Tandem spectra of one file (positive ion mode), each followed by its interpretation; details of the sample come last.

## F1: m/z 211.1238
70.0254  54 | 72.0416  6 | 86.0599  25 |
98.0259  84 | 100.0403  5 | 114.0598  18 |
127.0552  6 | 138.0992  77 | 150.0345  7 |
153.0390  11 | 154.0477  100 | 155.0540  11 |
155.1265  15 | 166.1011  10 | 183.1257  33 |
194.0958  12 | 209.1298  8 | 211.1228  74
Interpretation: Precursor loses NH3 to 194.0958. No confident formula. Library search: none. RT 301 s.

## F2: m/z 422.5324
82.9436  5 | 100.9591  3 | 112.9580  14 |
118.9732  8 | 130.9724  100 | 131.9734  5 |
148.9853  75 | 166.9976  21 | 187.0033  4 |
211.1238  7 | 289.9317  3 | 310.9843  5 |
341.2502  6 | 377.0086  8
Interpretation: Likely inorganic or metal-containing ion. Estimated probability 0.80. RT 301 s.

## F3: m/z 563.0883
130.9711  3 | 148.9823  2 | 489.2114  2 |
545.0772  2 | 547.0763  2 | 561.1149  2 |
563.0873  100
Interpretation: Likely inorganic or metal-containing ion. A better scan would help confirm this. Estimated probability 0.78. RT 308 s.

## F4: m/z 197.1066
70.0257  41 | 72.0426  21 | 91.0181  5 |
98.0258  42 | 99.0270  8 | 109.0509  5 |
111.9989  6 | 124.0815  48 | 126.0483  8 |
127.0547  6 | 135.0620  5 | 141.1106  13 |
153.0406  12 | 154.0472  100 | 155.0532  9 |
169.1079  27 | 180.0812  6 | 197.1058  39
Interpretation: Fragments with one fitting formula: 127.0547 C10H7+. No confident formula. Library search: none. RT 309 s.

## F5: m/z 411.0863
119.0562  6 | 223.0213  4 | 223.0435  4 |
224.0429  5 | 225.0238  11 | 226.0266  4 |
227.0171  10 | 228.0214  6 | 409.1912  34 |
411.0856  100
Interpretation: Likely inorganic or metal-containing ion. A better scan would help confirm this. Estimated probability 0.78. RT 317 s.

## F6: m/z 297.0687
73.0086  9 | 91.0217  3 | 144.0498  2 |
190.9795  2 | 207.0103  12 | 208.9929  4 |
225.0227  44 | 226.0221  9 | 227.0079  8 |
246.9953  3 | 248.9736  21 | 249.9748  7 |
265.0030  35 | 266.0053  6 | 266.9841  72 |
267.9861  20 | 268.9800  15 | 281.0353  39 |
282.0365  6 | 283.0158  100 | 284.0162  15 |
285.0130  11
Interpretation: Likely metal adduct ion. Estimated probability 0.70. RT 317 s.

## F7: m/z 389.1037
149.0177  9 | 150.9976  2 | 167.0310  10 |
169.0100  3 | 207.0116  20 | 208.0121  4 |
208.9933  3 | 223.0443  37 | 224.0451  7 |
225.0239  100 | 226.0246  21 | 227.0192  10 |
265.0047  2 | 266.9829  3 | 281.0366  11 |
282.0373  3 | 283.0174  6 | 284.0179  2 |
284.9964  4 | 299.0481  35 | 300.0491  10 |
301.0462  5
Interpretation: No confident formula. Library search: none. RT 318 s.

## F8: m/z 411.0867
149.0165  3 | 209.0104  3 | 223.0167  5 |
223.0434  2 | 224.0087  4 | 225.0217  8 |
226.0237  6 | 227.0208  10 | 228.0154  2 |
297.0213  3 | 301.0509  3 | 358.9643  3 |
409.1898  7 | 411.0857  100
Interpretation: Likely inorganic or metal-containing ion. A better scan would help confirm this. Estimated probability 0.78. RT 320 s.

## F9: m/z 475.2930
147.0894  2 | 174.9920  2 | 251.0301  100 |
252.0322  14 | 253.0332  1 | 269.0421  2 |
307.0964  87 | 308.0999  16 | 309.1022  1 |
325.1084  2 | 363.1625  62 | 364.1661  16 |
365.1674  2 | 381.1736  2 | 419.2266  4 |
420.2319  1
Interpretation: Ion formula probably C26H35N8O+. Another ion of the same compound would help confirm this. Much of the strong signal is not assigned to this ion. RT 341 s.

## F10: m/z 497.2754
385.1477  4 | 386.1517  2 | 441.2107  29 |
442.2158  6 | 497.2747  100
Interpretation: Ion formula probably C26H34N8NaO+. A better scan would help confirm this. Estimated probability 0.78. RT 341 s.
Peaks:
  441.2107 = C22H26N8NaO+
  497.2747 = C26H34N8NaO+ precursor

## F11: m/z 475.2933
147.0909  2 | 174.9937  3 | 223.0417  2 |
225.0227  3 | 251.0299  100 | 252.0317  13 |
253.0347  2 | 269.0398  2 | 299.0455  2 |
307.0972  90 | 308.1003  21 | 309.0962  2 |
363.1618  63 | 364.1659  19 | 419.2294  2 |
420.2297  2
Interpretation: Ion formula probably C26H35N8O+. Another ion of the same compound would help confirm this. Much of the strong signal is not assigned to this ion. RT 343 s.

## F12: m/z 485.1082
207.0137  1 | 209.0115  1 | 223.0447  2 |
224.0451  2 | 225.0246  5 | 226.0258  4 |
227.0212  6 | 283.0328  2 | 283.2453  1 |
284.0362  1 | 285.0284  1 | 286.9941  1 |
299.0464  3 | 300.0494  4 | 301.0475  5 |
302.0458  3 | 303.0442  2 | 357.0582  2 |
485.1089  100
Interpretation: Likely siloxane background ion. A better scan would help confirm this. Estimated probability 0.93. RT 344 s.

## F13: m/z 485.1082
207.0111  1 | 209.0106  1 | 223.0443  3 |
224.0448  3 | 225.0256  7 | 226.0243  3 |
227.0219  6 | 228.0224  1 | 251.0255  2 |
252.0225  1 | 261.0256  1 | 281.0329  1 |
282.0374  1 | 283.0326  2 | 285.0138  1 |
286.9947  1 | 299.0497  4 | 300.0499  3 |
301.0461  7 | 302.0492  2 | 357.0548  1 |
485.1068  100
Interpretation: Likely siloxane background ion. A better scan would help confirm this. Estimated probability 0.93. RT 346 s.

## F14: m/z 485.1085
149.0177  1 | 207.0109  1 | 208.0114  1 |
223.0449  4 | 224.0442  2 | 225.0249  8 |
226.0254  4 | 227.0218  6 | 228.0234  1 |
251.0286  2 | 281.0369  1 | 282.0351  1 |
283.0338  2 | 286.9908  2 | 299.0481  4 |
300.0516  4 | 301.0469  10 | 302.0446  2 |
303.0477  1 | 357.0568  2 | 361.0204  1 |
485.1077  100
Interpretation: Likely siloxane background ion. A better scan would help confirm this. Estimated probability 0.93. RT 349 s.

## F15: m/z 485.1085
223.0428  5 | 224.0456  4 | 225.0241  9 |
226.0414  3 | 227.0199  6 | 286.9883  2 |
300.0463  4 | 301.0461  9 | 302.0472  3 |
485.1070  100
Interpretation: Likely siloxane background ion. A better scan would help confirm this. Estimated probability 0.93. RT 351 s.

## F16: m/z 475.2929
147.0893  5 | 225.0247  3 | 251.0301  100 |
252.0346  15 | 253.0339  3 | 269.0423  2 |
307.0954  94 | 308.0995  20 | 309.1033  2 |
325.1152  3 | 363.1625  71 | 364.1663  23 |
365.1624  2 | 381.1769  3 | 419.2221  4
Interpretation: Ion formula probably C26H35N8O+. Another ion of the same compound would help confirm this. Much of the strong signal is not assigned to this ion. RT 353 s.

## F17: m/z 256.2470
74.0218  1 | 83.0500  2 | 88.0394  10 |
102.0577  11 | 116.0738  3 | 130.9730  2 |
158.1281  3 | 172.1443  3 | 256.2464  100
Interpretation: No confident formula. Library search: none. RT 354 s.

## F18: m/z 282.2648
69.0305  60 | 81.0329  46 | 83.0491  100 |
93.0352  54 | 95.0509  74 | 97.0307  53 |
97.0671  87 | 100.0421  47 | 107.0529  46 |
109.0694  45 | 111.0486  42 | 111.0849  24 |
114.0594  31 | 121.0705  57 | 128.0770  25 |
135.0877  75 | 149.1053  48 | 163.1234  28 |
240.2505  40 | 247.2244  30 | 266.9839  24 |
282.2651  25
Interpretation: No confident formula. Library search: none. RT 357 s.

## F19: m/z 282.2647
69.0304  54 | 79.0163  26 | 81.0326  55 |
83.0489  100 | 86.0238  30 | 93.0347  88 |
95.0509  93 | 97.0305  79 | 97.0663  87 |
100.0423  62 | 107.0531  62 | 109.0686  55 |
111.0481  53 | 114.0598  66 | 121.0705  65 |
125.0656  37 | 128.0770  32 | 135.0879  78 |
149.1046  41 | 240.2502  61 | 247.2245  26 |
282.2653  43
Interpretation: No confident formula. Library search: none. RT 361 s.

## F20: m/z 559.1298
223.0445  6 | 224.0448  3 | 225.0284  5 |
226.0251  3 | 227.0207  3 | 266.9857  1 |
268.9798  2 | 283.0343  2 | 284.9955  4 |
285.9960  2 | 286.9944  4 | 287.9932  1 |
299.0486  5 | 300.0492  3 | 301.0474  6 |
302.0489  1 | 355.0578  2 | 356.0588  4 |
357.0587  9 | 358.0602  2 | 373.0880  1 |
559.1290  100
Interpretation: Ion formula probably C26H25ClN6NaO3S+. A better scan would help confirm this. Estimated probability 0.69. RT 369 s.
Peaks:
  286.9944 = C10H5ClN4NaO3+
  357.0587 = C22H13O3S+
  559.1290 = C26H25ClN6NaO3S+ precursor
Chance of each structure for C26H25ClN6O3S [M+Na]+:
  N#CCCN(C1CCCC1)S(=O)(=O)c1ccc(Nc2ncc3c(n2)-c2ccc(Cl)cc2NC(=O)C3)cc1: 0.08
  [C-]#[N+]CCN(C1CCCC1)S(=O)(=O)c1ccc(Nc2ncc3c(n2)-c2ccc(Cl)cc2NC(=O)C3)cc1: 0.03
  none of these: 0.89

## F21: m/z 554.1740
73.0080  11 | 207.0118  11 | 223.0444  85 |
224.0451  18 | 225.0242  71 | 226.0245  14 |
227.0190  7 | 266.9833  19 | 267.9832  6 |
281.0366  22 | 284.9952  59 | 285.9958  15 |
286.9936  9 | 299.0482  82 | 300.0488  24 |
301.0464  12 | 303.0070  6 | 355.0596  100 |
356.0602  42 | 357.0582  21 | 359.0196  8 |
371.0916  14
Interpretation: Ion formula probably C26H29ClN7O3S+. Another ion of the same compound would help confirm this. Estimated probability 0.66. RT 370 s.
Peaks:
  207.0118 = C10H7O3S+
  225.0242 = C10H10ClN2S+
  267.9832 = C11H7ClNO3S+
  284.9952 = C8H6ClN6O2S+
  286.9936 = C15H8ClO2S+

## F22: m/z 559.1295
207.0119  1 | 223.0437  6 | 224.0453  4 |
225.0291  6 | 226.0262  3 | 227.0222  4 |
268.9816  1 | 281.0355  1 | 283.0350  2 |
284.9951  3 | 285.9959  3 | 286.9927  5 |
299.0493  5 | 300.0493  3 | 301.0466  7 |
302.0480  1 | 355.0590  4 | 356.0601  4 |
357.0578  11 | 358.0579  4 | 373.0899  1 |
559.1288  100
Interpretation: Ion formula probably C26H25ClN6NaO3S+. A better scan would help confirm this. Estimated probability 0.69. RT 371 s.
Peaks:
  207.0119 = C10H7O3S+
  559.1288 = C26H25ClN6NaO3S+ precursor
Chance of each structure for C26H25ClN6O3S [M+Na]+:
  N#CCCN(C1CCCC1)S(=O)(=O)c1ccc(Nc2ncc3c(n2)-c2ccc(Cl)cc2NC(=O)C3)cc1: 0.08
  [C-]#[N+]CCN(C1CCCC1)S(=O)(=O)c1ccc(Nc2ncc3c(n2)-c2ccc(Cl)cc2NC(=O)C3)cc1: 0.03
  none of these: 0.89

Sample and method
Acquired on: impact HD
Run type: pooled QC
Data set: Human Skin Microbiome Isolates
